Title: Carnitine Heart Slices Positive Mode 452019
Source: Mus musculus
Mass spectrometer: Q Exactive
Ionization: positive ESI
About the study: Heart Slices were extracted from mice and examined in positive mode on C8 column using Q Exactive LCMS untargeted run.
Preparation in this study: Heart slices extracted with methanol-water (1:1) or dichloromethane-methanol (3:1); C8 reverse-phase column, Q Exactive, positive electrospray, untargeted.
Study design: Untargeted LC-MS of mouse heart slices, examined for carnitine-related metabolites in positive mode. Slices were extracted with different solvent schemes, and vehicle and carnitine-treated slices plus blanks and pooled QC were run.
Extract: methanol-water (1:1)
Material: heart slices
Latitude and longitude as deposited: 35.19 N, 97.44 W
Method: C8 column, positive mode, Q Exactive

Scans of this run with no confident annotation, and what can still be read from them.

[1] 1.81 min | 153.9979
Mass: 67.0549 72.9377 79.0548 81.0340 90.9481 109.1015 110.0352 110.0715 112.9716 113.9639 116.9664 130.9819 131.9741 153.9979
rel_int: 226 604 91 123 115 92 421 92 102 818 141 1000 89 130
Not annotated.

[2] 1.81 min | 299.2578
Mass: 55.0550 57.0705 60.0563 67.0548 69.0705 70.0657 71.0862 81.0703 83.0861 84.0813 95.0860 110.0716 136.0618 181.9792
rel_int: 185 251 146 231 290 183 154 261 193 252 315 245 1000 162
By mass alone: 95.0860 C7H11+, 84.0813 C5H10N+, 83.0861 C6H11+, 81.0703 C6H9+, 71.0862 C5H11+, 70.0657 C4H8N+, 69.0705 C5H9+, 67.0548 C5H7+, 57.0705 C4H9+, 55.0550 C4H7+. Possible markers: 84.0813 (lysine or pipecolate immonium), 70.0657 (proline immonium).

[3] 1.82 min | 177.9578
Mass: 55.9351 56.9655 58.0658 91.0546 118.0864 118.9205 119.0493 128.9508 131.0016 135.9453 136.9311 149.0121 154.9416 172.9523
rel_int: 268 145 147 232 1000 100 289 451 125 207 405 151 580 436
Unassigned.

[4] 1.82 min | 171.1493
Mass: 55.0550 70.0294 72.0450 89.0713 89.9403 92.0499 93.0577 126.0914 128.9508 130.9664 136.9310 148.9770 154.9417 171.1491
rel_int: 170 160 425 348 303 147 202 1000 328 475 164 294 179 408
label: [C4H7+] [C3H4NO+] [C3H6NO+] [C3H9N2O+] - [C6H6N+] [C6H7N+•] [C7H12NO+] - - - - - [precursor]
C9H19N2O+; most likely C9H18N2O as [M+H]+. No structure assigned. A better scan would help confirm this.

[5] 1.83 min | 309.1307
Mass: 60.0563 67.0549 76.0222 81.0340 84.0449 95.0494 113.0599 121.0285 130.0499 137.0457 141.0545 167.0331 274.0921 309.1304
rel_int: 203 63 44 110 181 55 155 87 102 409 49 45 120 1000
label: - [C5H7+] - [C5H5O+] - [C6H7O+] [C6H9O2+] [C7H5O2+] - [C4H9O5+] [C7H9O3+] - - [precursor]
Tentative composition C14H22NaO6+. This ion alone may not settle the call.

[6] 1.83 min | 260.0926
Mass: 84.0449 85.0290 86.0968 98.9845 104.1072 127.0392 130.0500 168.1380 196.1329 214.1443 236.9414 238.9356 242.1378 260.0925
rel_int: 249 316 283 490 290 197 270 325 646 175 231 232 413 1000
By mass alone: 104.1072 C5H14NO+, 85.0290 C4H5O2+, 84.0449 C4H6NO+. Possible markers: 104.1072 (choline), 84.0449 (glutamate or glutamine fragment).

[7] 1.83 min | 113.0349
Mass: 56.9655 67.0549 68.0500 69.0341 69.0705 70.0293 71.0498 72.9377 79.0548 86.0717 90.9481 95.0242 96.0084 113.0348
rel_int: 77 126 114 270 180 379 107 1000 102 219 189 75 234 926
Composition C4H5N2O2+; not identified further.

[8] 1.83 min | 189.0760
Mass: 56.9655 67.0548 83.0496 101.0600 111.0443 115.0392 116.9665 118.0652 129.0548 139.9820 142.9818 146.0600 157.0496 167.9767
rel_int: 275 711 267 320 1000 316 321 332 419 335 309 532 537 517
Losses from the precursor: CH4O to 157.0496, C2H4O2 to 129.0548. By mass alone: 118.0652 C8H8N+, 115.0392 C5H7O3+, 83.0496 C5H7O+, 67.0548 C5H7+.
